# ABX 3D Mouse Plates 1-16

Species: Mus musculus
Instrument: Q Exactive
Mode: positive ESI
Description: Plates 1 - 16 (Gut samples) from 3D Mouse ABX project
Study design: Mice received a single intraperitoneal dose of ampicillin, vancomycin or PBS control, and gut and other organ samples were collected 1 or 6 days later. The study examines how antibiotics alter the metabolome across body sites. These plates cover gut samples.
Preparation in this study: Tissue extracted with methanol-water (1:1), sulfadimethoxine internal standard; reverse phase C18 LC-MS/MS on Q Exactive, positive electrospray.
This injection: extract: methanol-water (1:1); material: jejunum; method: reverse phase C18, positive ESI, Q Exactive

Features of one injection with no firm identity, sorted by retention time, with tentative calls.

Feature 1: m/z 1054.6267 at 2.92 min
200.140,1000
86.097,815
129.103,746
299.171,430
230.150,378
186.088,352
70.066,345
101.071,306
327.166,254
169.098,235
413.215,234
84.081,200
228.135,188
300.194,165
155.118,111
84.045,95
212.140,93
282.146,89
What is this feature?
By mass alone: 169.098 C8H13N2O2+, 155.118 C8H15N2O+, 101.071 C4H9N2O+, 86.097 C5H12N+, 84.081 C5H10N+, 84.045 C4H6NO+, 70.066 C4H8N+. Often a marker: 86.097 (leucine or isoleucine immonium), 84.081 (lysine or pipecolate immonium), 70.066 (proline immonium); isomers are possible.

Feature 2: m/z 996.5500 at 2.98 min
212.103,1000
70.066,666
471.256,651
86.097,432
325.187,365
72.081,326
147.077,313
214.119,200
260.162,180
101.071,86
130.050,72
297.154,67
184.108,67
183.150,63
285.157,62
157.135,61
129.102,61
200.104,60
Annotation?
Ion C48H74N11O12+, likely [2M+NH4]+ of C24H35N5O6; structure open. This ion alone may not settle the call. Confidence 0.80.
Peak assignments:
- 214.119: C9H16N3O3+
- 212.103: C9H14N3O3+
- 200.104: C8H14N3O3+
- 184.108: C8H14N3O2+
- 183.150: C10H19N2O+
- 157.135: C8H17N2O+
- 147.077: C5H11N2O3+
- 130.050: C5H8NO3+
- 101.071: C4H9N2O+
- 86.097: C5H12N+
- 72.081: C4H10N+
- 70.066: C4H8N+

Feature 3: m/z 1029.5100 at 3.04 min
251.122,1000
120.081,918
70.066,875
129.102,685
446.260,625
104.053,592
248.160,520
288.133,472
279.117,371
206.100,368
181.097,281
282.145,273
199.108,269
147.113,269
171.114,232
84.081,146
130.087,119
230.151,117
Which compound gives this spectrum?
Ion formula probably C48H73N10O13S+. Confidence 0.72.
Ranked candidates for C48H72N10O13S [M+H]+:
- CSCCC(N)C(=O)NC(Cc1ccccc1)C(=O)NC(C)C(=O)NC(CO)C(=O)NC(Cc1ccccc1)C(=O)N1CCCC1C(=O)NC(C(=O)NC(C(=O)NC(CCCCN)C(=O)O)C(C)O)C(C)O (in silico) 0.12
- other 0.88
Peak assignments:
- 282.145: C13H20N3O4+
- 248.160: C10H22N3O4+
- 230.151: C10H20N3O3+
- 181.097: C9H13N2O2+
- 171.114: C8H15N2O2+
- 147.113: C6H15N2O2+
- 130.087: C6H12NO2+
- 120.081: C8H10N+
- 104.053: C4H10NS+
- 84.081: C5H10N+
- 70.066: C4H8N+

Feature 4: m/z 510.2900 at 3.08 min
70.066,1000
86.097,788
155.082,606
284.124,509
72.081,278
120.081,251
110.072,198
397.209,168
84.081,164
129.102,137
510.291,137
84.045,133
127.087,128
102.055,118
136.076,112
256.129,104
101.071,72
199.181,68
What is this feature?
By mass alone: 155.082 C7H11N2O2+, 136.076 C8H10NO+, 127.087 C6H11N2O+, 120.081 C8H10N+, 110.072 C5H8N3+, 102.055 C4H8NO2+, 101.071 C4H9N2O+, 86.097 C5H12N+, 84.081 C5H10N+, 84.045 C4H6NO+, 72.081 C4H10N+, 70.066 C4H8N+. Often a marker: 120.081 (phenylalanine immonium), 110.072 (histidine immonium), 86.097 (leucine or isoleucine immonium); isomers are possible.

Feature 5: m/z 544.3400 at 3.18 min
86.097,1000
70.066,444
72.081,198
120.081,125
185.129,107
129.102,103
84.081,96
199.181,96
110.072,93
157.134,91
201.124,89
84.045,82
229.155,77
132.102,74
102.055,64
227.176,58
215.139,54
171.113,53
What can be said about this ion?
By mass alone: 157.134 C8H17N2O+, 132.102 C6H14NO2+, 120.081 C8H10N+, 110.072 C5H8N3+, 102.055 C4H8NO2+, 86.097 C5H12N+, 84.081 C5H10N+, 84.045 C4H6NO+, 72.081 C4H10N+, 70.066 C4H8N+. Often a marker: 86.097 (leucine or isoleucine immonium), 70.066 (proline immonium); isomers are possible.

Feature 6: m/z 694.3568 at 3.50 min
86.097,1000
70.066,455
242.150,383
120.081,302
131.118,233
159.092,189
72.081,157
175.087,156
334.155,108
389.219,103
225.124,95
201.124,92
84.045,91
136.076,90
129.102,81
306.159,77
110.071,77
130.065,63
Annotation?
By mass alone: 159.092 C10H11N2+, 136.076 C8H10NO+, 131.118 C6H15N2O+, 130.065 C9H8N+, 120.081 C8H10N+, 110.071 C5H8N3+, 86.097 C5H12N+, 84.045 C4H6NO+, 72.081 C4H10N+, 70.066 C4H8N+. Often a marker: 159.092 (tryptophan immonium), 120.081 (phenylalanine immonium), 86.097 (leucine or isoleucine immonium); isomers are possible.

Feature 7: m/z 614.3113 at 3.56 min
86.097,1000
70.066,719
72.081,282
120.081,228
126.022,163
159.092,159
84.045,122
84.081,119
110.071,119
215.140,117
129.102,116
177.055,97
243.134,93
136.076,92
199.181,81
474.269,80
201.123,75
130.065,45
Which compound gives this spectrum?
Ion formula probably C30H49NO10P+. This scan alone may not settle the call. Confidence 0.75.
Peak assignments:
- 177.055: C10H9O3+
- 136.076: C8H10NO+
- 130.065: C9H8N+
- 120.081: C8H10N+
- 86.097: C5H12N+
- 84.081: C5H10N+
- 84.045: C4H6NO+
- 72.081: C4H10N+
- 70.066: C4H8N+

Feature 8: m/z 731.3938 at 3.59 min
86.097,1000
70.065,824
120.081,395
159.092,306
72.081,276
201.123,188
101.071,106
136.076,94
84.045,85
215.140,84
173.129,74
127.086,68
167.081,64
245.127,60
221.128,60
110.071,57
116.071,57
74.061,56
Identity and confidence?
By mass alone: 159.092 C10H11N2+, 136.076 C8H10NO+, 120.081 C8H10N+, 116.071 C5H10NO2+, 110.071 C5H8N3+, 101.071 C4H9N2O+, 86.097 C5H12N+, 84.045 C4H6NO+, 74.061 C3H8NO+, 72.081 C4H10N+, 70.065 C4H8N+. Often a marker: 159.092 (tryptophan immonium), 120.081 (phenylalanine immonium), 86.097 (leucine or isoleucine immonium); isomers are possible.

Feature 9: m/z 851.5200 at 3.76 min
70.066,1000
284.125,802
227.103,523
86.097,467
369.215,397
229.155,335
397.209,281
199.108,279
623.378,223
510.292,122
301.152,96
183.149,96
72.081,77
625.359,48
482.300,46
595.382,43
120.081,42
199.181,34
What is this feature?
By mass alone: 86.097 C5H12N+, 72.081 C4H10N+, 70.066 C4H8N+. Often a marker: 86.097 (leucine or isoleucine immonium), 70.066 (proline immonium); isomers are possible.

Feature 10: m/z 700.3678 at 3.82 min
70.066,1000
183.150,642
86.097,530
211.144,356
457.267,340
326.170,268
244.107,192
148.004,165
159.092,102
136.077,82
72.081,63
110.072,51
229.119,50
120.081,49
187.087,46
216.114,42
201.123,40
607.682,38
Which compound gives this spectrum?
Ion formula probably C34H50N7O9+. Confidence 0.54.
Peak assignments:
- 457.267: C21H37N4O7+
- 244.107: C11H12N6O+•
- 229.119: C10H17N2O4+
- 216.114: C12H14N3O+
- 211.144: C11H19N2O2+
- 187.087: C11H11N2O+
- 183.150: C10H19N2O+
- 159.092: C10H11N2+
- 120.081: C8H10N+
- 110.072: C5H8N3+
- 86.097: C5H12N+
- 72.081: C4H10N+
- 70.066: C4H8N+

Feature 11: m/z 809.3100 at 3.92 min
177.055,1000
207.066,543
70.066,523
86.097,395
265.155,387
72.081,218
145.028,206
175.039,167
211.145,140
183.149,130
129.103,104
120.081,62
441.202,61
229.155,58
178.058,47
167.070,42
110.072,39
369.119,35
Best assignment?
By mass alone: 120.081 C8H10N+, 86.097 C5H12N+, 72.081 C4H10N+, 70.066 C4H8N+. Often a marker: 86.097 (leucine or isoleucine immonium), 70.066 (proline immonium); isomers are possible.

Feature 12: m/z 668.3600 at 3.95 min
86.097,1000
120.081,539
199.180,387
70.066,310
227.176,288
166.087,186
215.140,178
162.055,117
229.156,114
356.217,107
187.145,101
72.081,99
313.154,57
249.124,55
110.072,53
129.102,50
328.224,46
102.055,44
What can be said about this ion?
By mass alone: 120.081 C8H10N+, 110.072 C5H8N3+, 86.097 C5H12N+, 72.081 C4H10N+, 70.066 C4H8N+. Often a marker: 120.081 (phenylalanine immonium), 86.097 (leucine or isoleucine immonium), 70.066 (proline immonium); isomers are possible.

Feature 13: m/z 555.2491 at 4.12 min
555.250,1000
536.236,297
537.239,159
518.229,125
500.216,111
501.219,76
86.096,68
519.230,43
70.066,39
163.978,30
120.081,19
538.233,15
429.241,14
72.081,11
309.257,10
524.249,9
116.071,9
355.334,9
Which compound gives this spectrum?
Neutral losses: H2O to 537.239, 3 H2O to 501.219. By mass alone: 120.081 C8H10N+, 86.096 C5H12N+, 70.066 C4H8N+. Often a marker: 86.096 (leucine or isoleucine immonium); isomers are possible.

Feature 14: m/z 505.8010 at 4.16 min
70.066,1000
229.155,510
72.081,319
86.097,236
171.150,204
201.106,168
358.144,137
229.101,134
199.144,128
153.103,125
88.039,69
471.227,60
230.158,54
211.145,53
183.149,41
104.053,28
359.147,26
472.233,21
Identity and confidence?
By mass alone: 171.150 C9H19N2O+, 153.103 C8H13N2O+, 88.039 C3H6NO2+, 86.097 C5H12N+, 72.081 C4H10N+, 70.066 C4H8N+. Often a marker: 86.097 (leucine or isoleucine immonium), 70.066 (proline immonium); isomers are possible.

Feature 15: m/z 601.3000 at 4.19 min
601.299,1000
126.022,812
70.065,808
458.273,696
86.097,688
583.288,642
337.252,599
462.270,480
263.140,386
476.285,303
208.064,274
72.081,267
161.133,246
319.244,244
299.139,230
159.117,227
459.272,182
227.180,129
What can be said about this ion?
By mass alone: 161.133 C12H17+, 159.117 C12H15+, 86.097 C5H12N+, 72.081 C4H10N+, 70.065 C4H8N+. Often a marker: 70.065 (proline immonium); isomers are possible.

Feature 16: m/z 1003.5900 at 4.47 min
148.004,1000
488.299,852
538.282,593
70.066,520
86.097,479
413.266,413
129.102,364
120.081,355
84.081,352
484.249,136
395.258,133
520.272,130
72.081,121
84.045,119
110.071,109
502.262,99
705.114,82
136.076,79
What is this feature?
By mass alone: 136.076 C8H10NO+, 120.081 C8H10N+, 110.071 C5H8N3+, 86.097 C5H12N+, 84.081 C5H10N+, 84.045 C4H6NO+, 72.081 C4H10N+, 70.066 C4H8N+. Often a marker: 120.081 (phenylalanine immonium), 86.097 (leucine or isoleucine immonium), 84.081 (lysine or pipecolate immonium); isomers are possible.

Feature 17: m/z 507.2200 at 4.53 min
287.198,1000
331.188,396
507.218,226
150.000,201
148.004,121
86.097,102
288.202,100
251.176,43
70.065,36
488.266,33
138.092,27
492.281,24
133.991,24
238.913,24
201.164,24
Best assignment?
Neutral losses: C6H8O6 to 331.188. By mass alone: 86.097 C5H12N+.

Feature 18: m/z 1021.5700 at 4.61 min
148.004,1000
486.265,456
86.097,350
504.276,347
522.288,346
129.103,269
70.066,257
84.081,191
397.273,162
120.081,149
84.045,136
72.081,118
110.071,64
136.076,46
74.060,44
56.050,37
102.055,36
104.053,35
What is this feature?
By mass alone: 120.081 C8H10N+, 110.071 C5H8N3+, 86.097 C5H12N+, 84.081 C5H10N+, 84.045 C4H6NO+, 72.081 C4H10N+, 70.066 C4H8N+. Often a marker: 86.097 (leucine or isoleucine immonium), 84.081 (lysine or pipecolate immonium), 70.066 (proline immonium); isomers are possible.

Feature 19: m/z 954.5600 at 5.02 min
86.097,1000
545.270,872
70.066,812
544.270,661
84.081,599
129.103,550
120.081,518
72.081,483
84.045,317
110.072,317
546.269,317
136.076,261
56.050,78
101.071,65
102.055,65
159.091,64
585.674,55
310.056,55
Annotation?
By mass alone: 159.091 C10H11N2+, 136.076 C8H10NO+, 120.081 C8H10N+, 110.072 C5H8N3+, 102.055 C4H8NO2+, 101.071 C4H9N2O+, 86.097 C5H12N+, 84.081 C5H10N+, 84.045 C4H6NO+, 72.081 C4H10N+, 70.066 C4H8N+, 56.050 C3H6N+. Often a marker: 136.076 (tyrosine immonium), 120.081 (phenylalanine immonium), 110.072 (histidine immonium); isomers are possible.

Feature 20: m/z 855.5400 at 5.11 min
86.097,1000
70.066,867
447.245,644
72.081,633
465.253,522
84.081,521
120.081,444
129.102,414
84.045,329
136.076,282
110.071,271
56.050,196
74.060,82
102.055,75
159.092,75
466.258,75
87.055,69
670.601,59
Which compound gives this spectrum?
By mass alone: 159.092 C10H11N2+, 136.076 C8H10NO+, 120.081 C8H10N+, 110.071 C5H8N3+, 102.055 C4H8NO2+, 87.055 C3H7N2O+, 86.097 C5H12N+, 84.081 C5H10N+, 84.045 C4H6NO+, 74.060 C3H8NO+, 72.081 C4H10N+, 70.066 C4H8N+, 56.050 C3H6N+. Often a marker: 136.076 (tyrosine immonium), 120.081 (phenylalanine immonium), 110.071 (histidine immonium); isomers are possible.

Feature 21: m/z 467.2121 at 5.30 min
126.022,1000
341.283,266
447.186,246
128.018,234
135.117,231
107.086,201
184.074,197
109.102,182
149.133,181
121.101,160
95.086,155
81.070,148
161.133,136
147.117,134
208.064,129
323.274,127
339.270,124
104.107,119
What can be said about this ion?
By mass alone: 161.133 C12H17+, 149.133 C11H17+, 147.117 C11H15+, 135.117 C10H15+, 121.101 C9H13+, 109.102 C8H13+, 107.086 C8H11+, 104.107 C5H14NO+, 95.086 C7H11+, 81.070 C6H9+.

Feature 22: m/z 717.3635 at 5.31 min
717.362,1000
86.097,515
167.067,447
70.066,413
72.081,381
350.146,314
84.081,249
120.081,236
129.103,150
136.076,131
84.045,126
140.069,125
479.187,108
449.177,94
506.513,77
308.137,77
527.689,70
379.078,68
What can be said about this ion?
By mass alone: 136.076 C8H10NO+, 120.081 C8H10N+, 86.097 C5H12N+, 84.081 C5H10N+, 84.045 C4H6NO+, 72.081 C4H10N+, 70.066 C4H8N+. Often a marker: 136.076 (tyrosine immonium), 120.081 (phenylalanine immonium), 86.097 (leucine or isoleucine immonium); isomers are possible.

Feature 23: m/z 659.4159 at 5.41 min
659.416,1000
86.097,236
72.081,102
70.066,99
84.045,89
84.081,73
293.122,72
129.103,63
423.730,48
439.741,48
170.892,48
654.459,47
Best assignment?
By mass alone: 86.097 C5H12N+, 84.081 C5H10N+, 84.045 C4H6NO+, 72.081 C4H10N+, 70.066 C4H8N+. Often a marker: 86.097 (leucine or isoleucine immonium), 84.081 (lysine or pipecolate immonium), 84.045 (glutamate or glutamine fragment); isomers are possible.

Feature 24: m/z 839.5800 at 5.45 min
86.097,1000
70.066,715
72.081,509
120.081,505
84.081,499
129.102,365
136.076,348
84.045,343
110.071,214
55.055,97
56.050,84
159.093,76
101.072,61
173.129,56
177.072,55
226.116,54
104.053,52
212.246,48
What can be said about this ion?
By mass alone: 173.129 C8H17N2O2+, 136.076 C8H10NO+, 120.081 C8H10N+, 110.071 C5H8N3+, 101.072 C4H9N2O+, 86.097 C5H12N+, 84.081 C5H10N+, 84.045 C4H6NO+, 72.081 C4H10N+, 70.066 C4H8N+, 56.050 C3H6N+, 55.055 C4H7+. Often a marker: 136.076 (tyrosine immonium), 120.081 (phenylalanine immonium), 110.071 (histidine immonium); isomers are possible.

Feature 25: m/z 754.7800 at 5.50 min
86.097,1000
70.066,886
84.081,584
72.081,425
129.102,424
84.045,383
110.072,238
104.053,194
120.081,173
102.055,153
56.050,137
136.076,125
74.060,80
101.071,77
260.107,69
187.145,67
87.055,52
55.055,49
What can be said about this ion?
Ranked ion formulas (unconfirmed): C52H100NO+ (score 0.67, explains 70%). By mass alone: 136.076 C8H10NO+, 120.081 C8H10N+, 86.097 C5H12N+, 84.081 C5H10N+, 84.045 C4H6NO+, 74.060 C3H8NO+, 72.081 C4H10N+, 70.066 C4H8N+, 56.050 C3H6N+. Often a marker: 120.081 (phenylalanine immonium), 86.097 (leucine or isoleucine immonium), 84.081 (lysine or pipecolate immonium); isomers are possible.
